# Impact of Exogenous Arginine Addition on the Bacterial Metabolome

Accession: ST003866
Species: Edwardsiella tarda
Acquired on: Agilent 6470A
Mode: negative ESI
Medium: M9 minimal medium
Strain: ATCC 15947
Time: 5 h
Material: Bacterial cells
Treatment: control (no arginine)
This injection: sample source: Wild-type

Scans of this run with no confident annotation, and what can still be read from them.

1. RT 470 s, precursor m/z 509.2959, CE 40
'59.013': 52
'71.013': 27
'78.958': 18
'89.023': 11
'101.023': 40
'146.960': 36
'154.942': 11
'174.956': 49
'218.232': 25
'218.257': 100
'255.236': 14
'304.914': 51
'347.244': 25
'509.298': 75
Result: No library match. No confident formula. The spectrum may be mixed.

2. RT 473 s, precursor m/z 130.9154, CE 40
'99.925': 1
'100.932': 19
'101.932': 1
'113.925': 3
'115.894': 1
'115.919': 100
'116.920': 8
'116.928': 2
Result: Reads as inorganic or metal-containing ion. Confidence 0.80. The spectrum may be mixed.

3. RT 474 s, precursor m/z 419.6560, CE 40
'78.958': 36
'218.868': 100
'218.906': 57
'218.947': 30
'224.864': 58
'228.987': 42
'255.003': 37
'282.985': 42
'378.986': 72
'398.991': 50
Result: Reads as inorganic or metal-containing ion. Confidence 0.65.

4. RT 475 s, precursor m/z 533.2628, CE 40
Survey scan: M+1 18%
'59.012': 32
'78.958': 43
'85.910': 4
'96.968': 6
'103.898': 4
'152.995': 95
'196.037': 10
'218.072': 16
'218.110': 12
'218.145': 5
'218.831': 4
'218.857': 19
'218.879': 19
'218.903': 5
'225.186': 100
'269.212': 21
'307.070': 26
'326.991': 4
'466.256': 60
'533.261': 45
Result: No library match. Formula candidates: C24H42N2O9P- 0.11.

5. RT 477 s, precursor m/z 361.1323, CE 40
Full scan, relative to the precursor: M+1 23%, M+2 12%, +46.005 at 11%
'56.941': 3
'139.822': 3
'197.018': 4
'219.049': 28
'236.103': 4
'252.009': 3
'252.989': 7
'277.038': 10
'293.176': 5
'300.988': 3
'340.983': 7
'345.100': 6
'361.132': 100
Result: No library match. Formula candidates: C16H25O7S- 0.16.

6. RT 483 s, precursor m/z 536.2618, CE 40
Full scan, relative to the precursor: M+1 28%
'78.958': 36 (O3P-)
'96.968': 4 (H2O4P-)
'152.995': 100 (C3H6O5P-)
'167.999': 4
'197.160': 4
'219.072': 31
'225.185': 12 (C14H25O2-)
'227.201': 87 (C14H27O2-)
'265.147': 5
'267.232': 7 (C17H31O2-)
'333.135': 5
'379.191': 5
'536.268': 14
Result: Probably PS 18:1, C24H44NO10P, as [M-H]-. Confidence 0.84.

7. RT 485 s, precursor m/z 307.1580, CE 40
'54.074': 1
'96.959': 3
'102.956': 48
'112.984': 6
'124.990': 2
'154.992': 2
'170.943': 2
'199.114': 2
'199.170': 100 (C12H23O2-)
'200.173': 5
'216.988': 2
'220.190': 1
'220.232': 3
'220.964': 3
'220.986': 3
'249.152': 3
'265.150': 3
'266.986': 7
'286.992': 2
'307.158': 61 (C14H27O5S- precursor)
Result: Best ion formula, uncertain: C14H27O5S-. Confidence 0.81. The spectrum may be mixed.

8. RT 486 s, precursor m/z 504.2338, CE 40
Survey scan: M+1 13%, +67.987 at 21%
'78.958': 8 (O3P-)
'152.995': 4
'154.045': 3
'220.890': 16
'239.201': 100 (C15H27O2-)
'240.768': 3
'267.233': 6
'268.236': 8
'436.247': 48
'462.675': 3
'475.454': 4
Result: Probably LPE 15:1, C20H40NO7P, as [M-H+HCOONa]-. Another ion of the same compound would help confirm this. Confidence 0.75.

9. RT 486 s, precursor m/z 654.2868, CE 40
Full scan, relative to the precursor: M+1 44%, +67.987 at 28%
'56.063': 9
'62.936': 8
'78.958': 86 (O3P-)
'96.969': 10 (H2O4P-)
'152.995': 100
'182.193': 8
'192.988': 24 (C3H5F3O4P-)
'208.036': 16
'227.201': 35 (C14H27O2-)
'267.234': 12
'272.031': 10
'290.040': 18
'458.227': 13
'500.241': 27
'518.247': 50
'578.142': 10
'586.300': 14
Result: Best ion formula, uncertain: C26H48F3NO12P-. Another ion of the same compound would help confirm this. Confidence 0.70.

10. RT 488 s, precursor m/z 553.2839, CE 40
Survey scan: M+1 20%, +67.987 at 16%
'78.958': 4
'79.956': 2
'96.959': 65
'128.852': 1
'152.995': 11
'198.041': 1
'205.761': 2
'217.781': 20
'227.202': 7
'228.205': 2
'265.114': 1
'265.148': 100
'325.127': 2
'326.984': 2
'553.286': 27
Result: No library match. Formula candidates: C23H46N4O7PS- 0.19.

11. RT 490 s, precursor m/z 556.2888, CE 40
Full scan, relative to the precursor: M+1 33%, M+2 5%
'65.962': 1
'72.896': 1
'78.958': 17 (O3P-)
'96.968': 1
'122.000': 5 (C2H5NO3P-)
'140.010': 2
'148.955': 2
'152.995': 28 (C3H6O5P-)
'191.931': 1
'196.037': 9 (C5H11NO5P-)
'214.048': 2
'218.142': 5
'218.169': 9
'227.201': 100 (C14H27O2-)
'227.223': 1
'227.228': 2
'227.267': 2
'228.204': 2
'268.058': 9
'302.055': 1
'346.371': 1
'424.247': 28
'425.250': 1
'470.564': 1
'556.289': 48 (C24H47NO11P- precursor)
Result: Tentatively the lipid LPS 16:0 (C22H44NO9P, [M+CH3COO]-). Another ion of the same compound would help confirm this. Confidence 0.65.

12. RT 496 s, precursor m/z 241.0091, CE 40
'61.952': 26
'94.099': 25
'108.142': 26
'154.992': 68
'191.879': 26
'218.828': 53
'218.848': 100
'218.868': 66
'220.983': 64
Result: Reads as inorganic or metal-containing ion. Confidence 0.65.

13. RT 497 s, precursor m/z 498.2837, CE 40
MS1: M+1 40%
'78.958': 7 (O3P-)
'152.994': 3
'227.201': 100 (C14H27O2-)
'228.203': 3
'299.127': 3
'376.210': 4
'424.247': 4
'466.256': 46 (C21H41NO8P-)
Result: Best ion formula, uncertain: C22H45NO9P-. Another ion of the same compound would help confirm this. Confidence 0.78.

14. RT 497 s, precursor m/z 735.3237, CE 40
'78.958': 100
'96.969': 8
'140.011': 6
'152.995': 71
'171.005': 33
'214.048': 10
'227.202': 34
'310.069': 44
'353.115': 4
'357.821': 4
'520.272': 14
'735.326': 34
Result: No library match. Formula candidates: C30H56O18P- 0.10.

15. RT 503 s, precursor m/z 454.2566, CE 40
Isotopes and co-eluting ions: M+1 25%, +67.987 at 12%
'53.039': 2
'78.958': 97 (O3P-)
'96.968': 3
'101.124': 2
'112.984': 8
'113.988': 3
'140.011': 100 (C2H7NO4P-)
'218.143': 5
'218.170': 20
'227.201': 13 (C14H27O2-)
'249.041': 2
Result: Best ion formula, uncertain: C20H41NO8P-. Another ion of the same compound would help confirm this. Confidence 0.75.

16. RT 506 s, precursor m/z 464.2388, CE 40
'71.947': 4
'78.958': 67 (O3P-)
'140.011': 40 (C2H7NO4P-)
'151.146': 4
'165.165': 3
'167.010': 4
'224.882': 5
'227.201': 14 (C14H27O2-)
'253.218': 15
'267.233': 100 (C17H31O2-)
'267.265': 5
'268.237': 5
'295.264': 6 (C19H35O2-)
'296.233': 6 (C14H35NO3P-)
'296.267': 30
'448.143': 3
Result: Best ion formula, uncertain: C21H39NO8P-. Another ion of the same compound would help confirm this. Confidence 0.53. The spectrum may be mixed.

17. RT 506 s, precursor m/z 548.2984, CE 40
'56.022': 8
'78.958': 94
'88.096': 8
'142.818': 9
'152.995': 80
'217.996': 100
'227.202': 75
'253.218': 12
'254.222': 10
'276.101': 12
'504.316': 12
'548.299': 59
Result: Best ion formula, uncertain: C26H47NO9P-.

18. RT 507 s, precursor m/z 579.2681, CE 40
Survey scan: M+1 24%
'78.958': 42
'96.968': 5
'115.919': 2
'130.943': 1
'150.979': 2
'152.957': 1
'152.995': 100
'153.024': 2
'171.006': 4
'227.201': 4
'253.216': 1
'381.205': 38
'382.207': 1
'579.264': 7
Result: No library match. Formula candidates: C25H44N2O11P- 0.09.

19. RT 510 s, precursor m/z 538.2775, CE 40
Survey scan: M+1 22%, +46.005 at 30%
'78.958': 33 (O3P-)
'96.968': 5 (H2O4P-)
'150.979': 2
'152.965': 2
'152.995': 100 (C3H6O5P-)
'153.033': 1
'153.998': 1
'171.006': 2
'217.955': 5
'227.201': 26 (C14H27O2-)
'228.204': 4
'253.217': 1
'381.204': 13 (C17H34O7P-)
'424.245': 3
'538.280': 32 (C24H45NO10P- precursor)
Result: Probably PS 18:0, C24H46NO10P, as [M-H]-. Confidence 0.80.
